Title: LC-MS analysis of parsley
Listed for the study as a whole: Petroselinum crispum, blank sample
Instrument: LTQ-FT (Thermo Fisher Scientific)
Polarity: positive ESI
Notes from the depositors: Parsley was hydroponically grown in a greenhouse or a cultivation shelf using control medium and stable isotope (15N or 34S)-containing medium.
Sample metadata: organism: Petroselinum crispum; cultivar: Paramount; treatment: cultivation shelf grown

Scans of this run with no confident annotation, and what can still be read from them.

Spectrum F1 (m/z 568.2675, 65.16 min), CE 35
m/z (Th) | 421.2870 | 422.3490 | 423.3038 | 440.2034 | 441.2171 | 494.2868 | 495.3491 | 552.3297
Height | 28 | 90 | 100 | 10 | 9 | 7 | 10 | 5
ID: Tentative formulas, best first: C23H48NNaO9PS+ (75% of fragment height).

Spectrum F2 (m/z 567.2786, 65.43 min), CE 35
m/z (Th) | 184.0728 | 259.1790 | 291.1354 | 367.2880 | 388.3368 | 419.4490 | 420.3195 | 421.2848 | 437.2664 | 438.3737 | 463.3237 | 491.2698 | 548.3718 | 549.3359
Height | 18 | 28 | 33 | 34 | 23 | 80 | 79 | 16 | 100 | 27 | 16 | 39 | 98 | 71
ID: Best ion formula, uncertain: C29H43O11+. This scan alone may not settle the call. Some main peaks are unassigned, so the spectrum may be mixed. The spectrum may be mixed.

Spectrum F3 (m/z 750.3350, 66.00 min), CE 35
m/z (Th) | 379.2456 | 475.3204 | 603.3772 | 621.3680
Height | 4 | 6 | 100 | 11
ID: Tentative formulas, best first: C44H49FN3O5S+ (88% of fragment height).
